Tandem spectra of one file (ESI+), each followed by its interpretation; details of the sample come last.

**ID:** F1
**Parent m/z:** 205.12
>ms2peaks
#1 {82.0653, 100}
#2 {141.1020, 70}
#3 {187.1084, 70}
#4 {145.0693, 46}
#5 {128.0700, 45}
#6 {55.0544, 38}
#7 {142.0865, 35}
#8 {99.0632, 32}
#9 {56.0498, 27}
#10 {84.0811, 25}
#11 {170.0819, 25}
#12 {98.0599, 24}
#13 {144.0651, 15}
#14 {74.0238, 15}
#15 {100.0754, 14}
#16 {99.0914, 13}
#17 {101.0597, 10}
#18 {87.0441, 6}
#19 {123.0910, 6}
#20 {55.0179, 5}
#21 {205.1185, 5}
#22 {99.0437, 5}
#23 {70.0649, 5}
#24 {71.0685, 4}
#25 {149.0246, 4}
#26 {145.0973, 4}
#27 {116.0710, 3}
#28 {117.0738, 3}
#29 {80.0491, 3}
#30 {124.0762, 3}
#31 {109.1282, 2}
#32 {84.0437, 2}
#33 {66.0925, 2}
Small ions: 142.0865 C7H12NO2+, 141.1020 C7H13N2O+, 101.0597 C5H9O2+, 99.0914 C5H11N2+, 98.0599 C5H8NO+, 87.0441 C4H7O2+, 84.0811 C5H10N+, 82.0653 C5H8N+, 74.0238 C2H4NO2+, 56.0498 C3H6N+, 55.0544 C4H7+, 55.0179 C3H3O+. Commonly read as 84.0811 (lysine or pipecolate immonium), though other structures fit. RT 11.5 min.

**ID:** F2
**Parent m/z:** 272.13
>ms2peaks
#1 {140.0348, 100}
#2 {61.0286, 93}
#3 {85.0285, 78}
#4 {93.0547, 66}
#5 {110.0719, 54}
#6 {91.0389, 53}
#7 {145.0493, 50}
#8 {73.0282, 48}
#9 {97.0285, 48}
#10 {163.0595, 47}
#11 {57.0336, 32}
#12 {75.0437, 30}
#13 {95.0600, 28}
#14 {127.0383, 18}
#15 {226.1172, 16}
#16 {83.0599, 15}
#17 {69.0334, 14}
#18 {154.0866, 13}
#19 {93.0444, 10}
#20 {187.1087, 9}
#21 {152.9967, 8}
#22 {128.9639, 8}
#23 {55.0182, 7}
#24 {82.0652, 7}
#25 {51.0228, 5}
Small ions: 154.0866 C8H12NO2+, 97.0285 C5H5O2+, 93.0547 C3H9O3+, 91.0389 C3H7O3+, 85.0285 C4H5O2+, 82.0652 C5H8N+, 75.0437 C3H7O2+, 73.0282 C3H5O2+, 69.0334 C4H5O+, 61.0286 C2H5O2+, 57.0336 C3H5O+, 55.0182 C3H3O+, 51.0228 C4H3+. RT 11.5 min.

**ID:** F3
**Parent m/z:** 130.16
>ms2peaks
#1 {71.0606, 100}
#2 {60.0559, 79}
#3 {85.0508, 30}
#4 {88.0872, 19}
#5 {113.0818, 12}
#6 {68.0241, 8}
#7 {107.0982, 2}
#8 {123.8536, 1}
No annotation. RT 11.5 min.

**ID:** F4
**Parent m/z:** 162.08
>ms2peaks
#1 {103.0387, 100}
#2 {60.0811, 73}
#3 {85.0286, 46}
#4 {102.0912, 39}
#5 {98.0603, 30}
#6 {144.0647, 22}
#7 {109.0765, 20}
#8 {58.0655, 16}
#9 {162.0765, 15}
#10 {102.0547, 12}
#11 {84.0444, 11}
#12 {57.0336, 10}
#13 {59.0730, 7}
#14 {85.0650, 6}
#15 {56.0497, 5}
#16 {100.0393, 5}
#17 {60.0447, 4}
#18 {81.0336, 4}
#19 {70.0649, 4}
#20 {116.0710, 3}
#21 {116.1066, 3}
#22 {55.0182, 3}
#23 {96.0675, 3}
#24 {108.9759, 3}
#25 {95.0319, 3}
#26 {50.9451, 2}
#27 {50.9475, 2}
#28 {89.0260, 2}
Small ions: 109.0765 C6H9N2+, 102.0912 C5H12NO+, 85.0650 C5H9O+, 60.0811 C3H10N+, 58.0655 C3H8N+, 56.0497 C3H6N+. RT 11.5 min.

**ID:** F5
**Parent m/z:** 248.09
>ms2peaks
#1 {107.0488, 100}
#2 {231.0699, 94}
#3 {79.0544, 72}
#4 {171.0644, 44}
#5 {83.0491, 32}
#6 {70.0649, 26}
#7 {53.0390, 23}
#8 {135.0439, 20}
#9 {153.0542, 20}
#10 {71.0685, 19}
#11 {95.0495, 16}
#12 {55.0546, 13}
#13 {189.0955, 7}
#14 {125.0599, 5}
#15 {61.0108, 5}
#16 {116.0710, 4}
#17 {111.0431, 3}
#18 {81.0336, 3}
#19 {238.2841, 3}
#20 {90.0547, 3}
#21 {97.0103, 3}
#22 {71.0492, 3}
Small ions: 153.0542 C8H9O3+, 125.0599 C7H9O2+, 107.0488 C7H7O+, 95.0495 C6H7O+, 83.0491 C5H7O+, 79.0544 C6H7+, 70.0649 C4H8N+, 55.0546 C4H7+, 53.0390 C4H5+. Commonly read as 70.0649 (proline immonium), though other structures fit. RT 11.5 min.

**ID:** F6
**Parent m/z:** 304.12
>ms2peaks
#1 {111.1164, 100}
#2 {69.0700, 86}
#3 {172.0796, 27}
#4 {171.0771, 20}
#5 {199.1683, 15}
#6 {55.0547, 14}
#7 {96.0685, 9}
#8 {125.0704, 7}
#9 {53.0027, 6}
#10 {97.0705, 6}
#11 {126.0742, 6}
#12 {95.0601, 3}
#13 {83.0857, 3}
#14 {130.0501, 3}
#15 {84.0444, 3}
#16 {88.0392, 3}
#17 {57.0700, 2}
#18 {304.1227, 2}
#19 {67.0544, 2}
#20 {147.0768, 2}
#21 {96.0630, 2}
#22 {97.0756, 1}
Small ions: 111.1164 C8H15+, 69.0700 C5H9+, 55.0547 C4H7+. RT 11.5 min.

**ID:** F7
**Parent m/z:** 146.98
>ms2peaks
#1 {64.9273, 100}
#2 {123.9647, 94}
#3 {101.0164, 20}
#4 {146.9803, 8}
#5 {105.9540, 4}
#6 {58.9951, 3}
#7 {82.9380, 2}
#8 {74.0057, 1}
Likely inorganic or metal-containing ion. Confidence 0.80. RT 11.6 min.

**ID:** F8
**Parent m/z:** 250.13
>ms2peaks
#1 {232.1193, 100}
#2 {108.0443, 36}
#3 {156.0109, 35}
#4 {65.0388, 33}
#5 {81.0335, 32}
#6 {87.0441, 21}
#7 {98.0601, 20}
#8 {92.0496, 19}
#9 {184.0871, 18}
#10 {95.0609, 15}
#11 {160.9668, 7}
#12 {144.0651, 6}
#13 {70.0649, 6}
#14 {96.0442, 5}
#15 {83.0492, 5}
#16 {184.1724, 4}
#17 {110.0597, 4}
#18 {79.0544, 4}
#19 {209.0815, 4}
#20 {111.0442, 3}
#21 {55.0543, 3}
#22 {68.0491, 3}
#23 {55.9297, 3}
Small ions: 144.0651 C6H10NO3+, 98.0601 C5H8NO+, 92.0496 C6H6N+, 87.0441 C4H7O2+, 70.0649 C4H8N+, 65.0388 C5H5+. RT 11.5 min.

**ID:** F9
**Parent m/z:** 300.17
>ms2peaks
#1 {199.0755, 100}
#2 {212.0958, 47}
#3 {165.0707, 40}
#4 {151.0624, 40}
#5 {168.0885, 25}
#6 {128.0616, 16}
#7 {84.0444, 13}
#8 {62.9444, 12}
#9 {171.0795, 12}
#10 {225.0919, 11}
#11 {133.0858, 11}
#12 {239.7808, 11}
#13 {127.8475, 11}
Small ions: 133.0858 C6H13O3+, 84.0444 C4H6NO+. RT 11.5 min.

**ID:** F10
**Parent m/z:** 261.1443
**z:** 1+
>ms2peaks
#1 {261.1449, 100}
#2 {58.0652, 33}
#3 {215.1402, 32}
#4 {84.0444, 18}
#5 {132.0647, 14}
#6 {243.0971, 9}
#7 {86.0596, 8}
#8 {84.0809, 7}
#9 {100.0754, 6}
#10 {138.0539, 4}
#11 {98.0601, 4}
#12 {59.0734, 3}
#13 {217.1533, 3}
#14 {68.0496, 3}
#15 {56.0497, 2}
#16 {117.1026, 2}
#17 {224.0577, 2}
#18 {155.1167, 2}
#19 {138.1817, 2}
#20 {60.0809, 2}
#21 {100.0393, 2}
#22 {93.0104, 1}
Small ions: 117.1026 C5H13N2O+, 100.0754 C5H10NO+, 98.0601 C5H8NO+, 86.0596 C4H8NO+, 84.0809 C5H10N+, 84.0444 C4H6NO+, 68.0496 C4H6N+, 58.0652 C3H8N+, 56.0497 C3H6N+. Commonly read as 84.0809 (lysine or pipecolate immonium), 84.0444 (glutamate or glutamine fragment), though other structures fit. RT 11.5 min.

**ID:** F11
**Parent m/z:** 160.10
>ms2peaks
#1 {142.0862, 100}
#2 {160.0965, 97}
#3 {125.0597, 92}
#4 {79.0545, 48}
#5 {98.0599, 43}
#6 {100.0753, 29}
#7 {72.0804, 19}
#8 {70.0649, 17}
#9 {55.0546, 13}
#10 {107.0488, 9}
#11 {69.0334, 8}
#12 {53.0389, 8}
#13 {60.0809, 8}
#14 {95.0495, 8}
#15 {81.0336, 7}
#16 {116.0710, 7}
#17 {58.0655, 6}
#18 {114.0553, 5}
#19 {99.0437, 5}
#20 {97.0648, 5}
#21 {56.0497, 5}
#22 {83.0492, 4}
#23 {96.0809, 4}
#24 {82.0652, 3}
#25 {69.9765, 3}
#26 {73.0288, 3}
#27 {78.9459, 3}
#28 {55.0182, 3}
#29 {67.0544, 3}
No confident match or formula. RT 11.5 min.

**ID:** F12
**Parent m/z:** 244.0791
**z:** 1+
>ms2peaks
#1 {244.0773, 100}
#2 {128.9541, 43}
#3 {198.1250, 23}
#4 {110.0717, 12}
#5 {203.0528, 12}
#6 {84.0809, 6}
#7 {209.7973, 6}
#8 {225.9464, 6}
Small ions: 110.0717 C5H8N3+, 84.0809 C5H10N+. Commonly read as 110.0717 (histidine immonium), though other structures fit. RT 11.5 min.

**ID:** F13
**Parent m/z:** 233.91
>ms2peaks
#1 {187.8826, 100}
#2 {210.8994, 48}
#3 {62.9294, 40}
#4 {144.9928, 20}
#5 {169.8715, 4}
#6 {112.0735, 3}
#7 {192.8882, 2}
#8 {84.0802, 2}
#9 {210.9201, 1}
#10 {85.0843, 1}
Likely inorganic or metal-containing ion. Confidence 0.80. RT 11.6 min.

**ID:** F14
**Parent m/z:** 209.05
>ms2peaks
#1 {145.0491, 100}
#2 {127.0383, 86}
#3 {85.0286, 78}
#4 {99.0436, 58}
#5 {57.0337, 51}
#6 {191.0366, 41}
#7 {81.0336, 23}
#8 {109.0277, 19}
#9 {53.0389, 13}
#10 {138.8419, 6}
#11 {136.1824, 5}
Small ions: 57.0337 C3H5O+, 53.0389 C4H5+. RT 11.5 min.

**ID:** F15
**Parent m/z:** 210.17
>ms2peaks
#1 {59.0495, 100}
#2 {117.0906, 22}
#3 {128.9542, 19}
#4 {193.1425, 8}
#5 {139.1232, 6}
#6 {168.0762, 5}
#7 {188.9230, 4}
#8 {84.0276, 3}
Small ions: 139.1232 C8H15N2+. RT 11.5 min.

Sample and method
Source: Homo sapiens
Acquired on: Q Exactive
Preparation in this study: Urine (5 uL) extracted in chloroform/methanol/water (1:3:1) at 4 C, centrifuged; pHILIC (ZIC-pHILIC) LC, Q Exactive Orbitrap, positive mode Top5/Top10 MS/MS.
Clinical group: resistant hypertension patients
Extract: chloroform/methanol/water (1:3:1)
Method: pHILIC, Q Exactive, positive mode MS/MS
Material: urine
Smoking: NonSmoker
Dataset: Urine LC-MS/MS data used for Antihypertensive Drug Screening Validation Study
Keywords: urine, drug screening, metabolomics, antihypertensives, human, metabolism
